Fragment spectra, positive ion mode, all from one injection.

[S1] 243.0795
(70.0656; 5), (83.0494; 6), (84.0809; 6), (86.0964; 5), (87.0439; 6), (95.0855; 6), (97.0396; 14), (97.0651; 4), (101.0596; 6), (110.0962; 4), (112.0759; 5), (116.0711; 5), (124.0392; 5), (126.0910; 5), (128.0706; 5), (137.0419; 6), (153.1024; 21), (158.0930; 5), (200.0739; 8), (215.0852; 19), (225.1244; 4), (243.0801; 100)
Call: Best ion formula, uncertain: C10H15N2O3S+. Confidence 0.55. RT = 0.5 min.
Fragment ions: 243.0801 = precursor | 215.0852 = C9H15N2O2S+ (CO lost) | 200.0739 = C9H14NO2S+ (HNCO lost) | 153.1024 = C8H13N2O+ (C2H2O2S lost) | 137.0419 = C8H9S+ | 128.0706 = C6H10NO2+ | 126.0910 = C7H12NO+ | 124.0392 = C6H6NO2+ | 116.0711 = C5H10NO2+ | 112.0759 = C6H10NO+ | 110.0962 = C7H12N+ | 101.0596 = C5H9O2+ | 97.0651 = C6H9O+ | 97.0396 = C4H5N2O+ | 95.0855 = C7H11+ | 87.0439 = C4H7O2+ | 86.0964 = C5H12N+ | 84.0809 = C5H10N+ | 83.0494 = C5H7O+ | 70.0656 = C4H8N+

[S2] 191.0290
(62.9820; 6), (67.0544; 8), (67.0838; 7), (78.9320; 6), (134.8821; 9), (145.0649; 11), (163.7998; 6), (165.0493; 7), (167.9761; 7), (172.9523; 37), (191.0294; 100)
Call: Reads as inorganic or metal-containing ion. Confidence 0.65. RT = 0.7 min

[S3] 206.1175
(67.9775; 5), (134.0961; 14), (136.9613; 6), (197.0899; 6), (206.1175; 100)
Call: Likely formula C12H15NO2 ([M+H]+, ion C12H16NO2+). RT = 1.2 min

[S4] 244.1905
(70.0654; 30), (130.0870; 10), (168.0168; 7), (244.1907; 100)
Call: Likely formula C13H25NO3 ([M+H]+, ion C13H26NO3+). Confidence 0.87. RT = 2.4 min.
Fragment ions: 244.1907 = precursor | 130.0870 = C6H12NO2+ | 70.0654 = C4H8N+

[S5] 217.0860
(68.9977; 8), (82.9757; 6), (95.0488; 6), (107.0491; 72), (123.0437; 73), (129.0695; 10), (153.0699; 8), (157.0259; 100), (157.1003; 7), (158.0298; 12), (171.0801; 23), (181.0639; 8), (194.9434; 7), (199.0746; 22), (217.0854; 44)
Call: Best ion formula, uncertain: C13H13O3+. Confidence 0.66. RT = 2.5 min.
Fragment ions: 217.0854 = precursor | 199.0746 = C13H11O2+ (H2O lost) | 181.0639 = C13H9O+ (2 H2O lost) | 171.0801 = C12H11O+ (CH2O2 lost) | 153.0699 = C12H9+ (CH2O2 + H2O lost) | 129.0695 = C10H9+ (C3H4O3 lost) | 123.0437 = C7H7O2+ (C6H6O lost) | 107.0491 = C7H7O+ | 95.0488 = C6H7O+ | 68.9977 = C3HO2+

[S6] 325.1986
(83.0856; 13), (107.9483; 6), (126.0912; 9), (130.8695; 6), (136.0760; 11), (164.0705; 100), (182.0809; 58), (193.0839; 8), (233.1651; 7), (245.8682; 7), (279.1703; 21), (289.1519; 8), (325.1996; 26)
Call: Low-mass fragments fit 136.0760 C8H10NO+, 126.0912 C7H12NO+, 83.0856 C6H11+. Formula: undetermined. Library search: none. RT = 2.8 min

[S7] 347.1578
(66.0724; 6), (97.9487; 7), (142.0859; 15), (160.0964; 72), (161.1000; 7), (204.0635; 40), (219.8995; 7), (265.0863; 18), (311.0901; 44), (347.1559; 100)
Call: Low-mass fragments fit 160.0964 C7H14NO3+, 142.0859 C7H12NO2+. Formula: undetermined. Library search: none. RT = 2.8 min

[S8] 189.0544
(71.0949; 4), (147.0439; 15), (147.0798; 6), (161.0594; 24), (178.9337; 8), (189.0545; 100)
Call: Likely formula C11H8O3 ([M+H]+, ion C11H9O3+). Confidence 0.88. RT = 3.3 min.
Candidates for C11H8O3 [M+H]+, with the chance of each: 4-hydroxy-3-oxo-4H-naphthalene-2-carbaldehyde, O=CC1=Cc2ccccc2C(O)C1=O 0.10 | Cc1cccc2c1C(=O)C=C(O)C2=O (in silico) 0.06 | 7-methoxynaphthalene-1,2-dione, COc1ccc2c(c1)C(=O)C(=O)C=C2 0.04 | something else 0.80
Fragment ions: 189.0545 = precursor | 161.0594 = C10H9O2+ (CO lost) | 147.0439 = C9H7O2+ (C2H2O lost)

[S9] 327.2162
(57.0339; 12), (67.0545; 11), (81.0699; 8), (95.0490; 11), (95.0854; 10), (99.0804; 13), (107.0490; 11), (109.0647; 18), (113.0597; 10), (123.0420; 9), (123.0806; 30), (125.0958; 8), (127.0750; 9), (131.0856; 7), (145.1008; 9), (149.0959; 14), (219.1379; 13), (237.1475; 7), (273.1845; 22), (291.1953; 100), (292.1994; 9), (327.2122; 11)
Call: Likely formula C18H30O5 ([M+H]+, ion C18H31O5+). Confidence 0.80. RT = 3.8 min.
Fragment ions: 291.1953 = C18H27O3+ (2 H2O lost) | 273.1845 = C18H25O2+ (3 H2O lost) | 237.1475 = C14H21O3+ (C4H10O2 lost) | 149.0959 = C10H13O+ | 145.1008 = C11H13+ | 131.0856 = C10H11+ | 127.0750 = C7H11O2+ | 125.0958 = C8H13O+ | 123.0806 = C8H11O+ | 113.0597 = C6H9O2+ | 109.0647 = C7H9O+ | 107.0490 = C7H7O+ | 99.0804 = C6H11O+ | 95.0854 = C7H11+ | 95.0490 = C6H7O+ | 81.0699 = C6H9+ | 67.0545 = C5H7+ | 57.0339 = C3H5O+

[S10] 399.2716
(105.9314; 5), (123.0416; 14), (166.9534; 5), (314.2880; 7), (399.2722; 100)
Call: Best ion formula, uncertain: C20H40NaO6+. RT = 4.3 min

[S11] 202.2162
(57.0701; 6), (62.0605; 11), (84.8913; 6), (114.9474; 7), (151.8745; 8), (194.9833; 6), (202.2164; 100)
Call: Best ion formula, uncertain: C12H28NO+. RT = 4.3 min

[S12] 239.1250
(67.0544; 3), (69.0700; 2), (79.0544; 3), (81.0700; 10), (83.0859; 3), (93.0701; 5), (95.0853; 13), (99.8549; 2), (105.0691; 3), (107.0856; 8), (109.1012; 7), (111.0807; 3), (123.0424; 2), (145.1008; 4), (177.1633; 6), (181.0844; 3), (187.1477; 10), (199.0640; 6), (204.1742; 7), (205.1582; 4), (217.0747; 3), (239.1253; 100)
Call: Likely formula C11H20O4 ([M+Na]+, ion C11H20NaO4+). Confidence 0.74. RT = 4.5 min.
Candidates for C11H20O4 [M+Na]+, with the chance of each: 10-Methoxy-10-oxodecanoic acid, COC(=O)CCCCCCCCC(=O)O 0.06 | Dimethyl azelate, COC(=O)CCCCCCCC(=O)OC 0.04 | something else 0.90
Fragment ions: 239.1253 = precursor | 181.0844 = C8H14NaO3+ (C3H6O lost) | 145.1008 = C11H13+ (H7NaO4 lost) | 123.0424 = C5H8NaO2+ | 111.0807 = C7H11O+ | 109.1012 = C8H13+ | 107.0856 = C8H11+ | 105.0691 = C8H9+ | 95.0853 = C7H11+ | 93.0701 = C7H9+ | 83.0859 = C6H11+ | 81.0700 = C6H9+ | 79.0544 = C6H7+ | 69.0700 = C5H9+ | 67.0544 = C5H7+

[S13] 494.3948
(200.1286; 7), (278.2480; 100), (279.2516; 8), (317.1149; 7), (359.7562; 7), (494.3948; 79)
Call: Best ion formula, uncertain: C28H52N3O4+. Another ion of the same compound would help confirm this. Confidence 0.74. RT = 5.0 min.
Fragment ions: 494.3948 = precursor | 278.2480 = C18H32NO+ | 200.1286 = C10H18NO3+

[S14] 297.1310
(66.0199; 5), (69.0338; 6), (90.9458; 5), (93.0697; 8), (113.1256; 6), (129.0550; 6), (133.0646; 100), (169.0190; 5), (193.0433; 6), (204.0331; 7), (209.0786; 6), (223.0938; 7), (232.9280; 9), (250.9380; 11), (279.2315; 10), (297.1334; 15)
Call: Low-mass fragments fit 129.0550 C6H9O3+, 93.0697 C7H9+, 69.0338 C4H5O+. Ranked ion formulas (unconfirmed): C19H21OS+ 0.16. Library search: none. RT = 5.4 min

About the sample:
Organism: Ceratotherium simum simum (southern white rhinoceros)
Instrument: Q Exactive
Setting: zoo
Sex: female
Health: healthy
Method: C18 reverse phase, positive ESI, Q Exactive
Material: feces
Latitude and longitude as deposited: 32.88 N, 117.23 W
Extract: methanol-water (1:1)
Study: SD Zoo - Rhino fecal samples 2019
Tags: Rhino, fecal
MassIVE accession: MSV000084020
